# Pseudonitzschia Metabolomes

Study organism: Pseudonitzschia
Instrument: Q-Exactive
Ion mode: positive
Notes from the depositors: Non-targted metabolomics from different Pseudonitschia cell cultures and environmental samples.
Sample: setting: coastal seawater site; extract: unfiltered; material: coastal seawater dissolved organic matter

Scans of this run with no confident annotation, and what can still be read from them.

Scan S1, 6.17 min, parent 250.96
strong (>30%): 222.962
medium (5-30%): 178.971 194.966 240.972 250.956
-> Reads as inorganic or metal-containing ion.

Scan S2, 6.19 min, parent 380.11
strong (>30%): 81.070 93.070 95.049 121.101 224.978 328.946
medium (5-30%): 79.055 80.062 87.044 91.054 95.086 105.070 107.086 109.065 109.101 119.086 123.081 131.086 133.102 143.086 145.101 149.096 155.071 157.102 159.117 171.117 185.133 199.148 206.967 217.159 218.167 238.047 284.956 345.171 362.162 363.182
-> Small ions: 171.117 C13H15+, 159.117 C12H15+, 157.102 C12H13+, 155.071 C8H11O3+, 149.096 C10H13O+, 145.101 C11H13+, 143.086 C11H11+, 133.102 C10H13+, 131.086 C10H11+, 123.081 C8H11O+, 121.101 C9H13+, 119.086 C9H11+, 109.101 C8H13+, 109.065 C7H9O+, 107.086 C8H11+, 105.070 C8H9+, 95.086 C7H11+, 95.049 C6H7O+, 93.070 C7H9+, 91.054 C7H7+, 87.044 C4H7O2+, 81.070 C6H9+, 79.055 C6H7+.

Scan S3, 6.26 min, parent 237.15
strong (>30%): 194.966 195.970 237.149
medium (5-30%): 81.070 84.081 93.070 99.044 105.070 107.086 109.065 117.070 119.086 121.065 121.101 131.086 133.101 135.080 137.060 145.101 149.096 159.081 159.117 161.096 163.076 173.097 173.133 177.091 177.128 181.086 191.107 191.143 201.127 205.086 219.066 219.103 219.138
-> Small ions: 173.133 C13H17+, 159.117 C12H15+, 149.096 C10H13O+, 145.101 C11H13+, 135.080 C9H11O+, 133.101 C10H13+, 131.086 C10H11+, 121.101 C9H13+, 121.065 C8H9O+, 119.086 C9H11+, 117.070 C9H9+, 109.065 C7H9O+, 107.086 C8H11+, 105.070 C8H9+, 99.044 C5H7O2+, 93.070 C7H9+, 81.070 C6H9+.
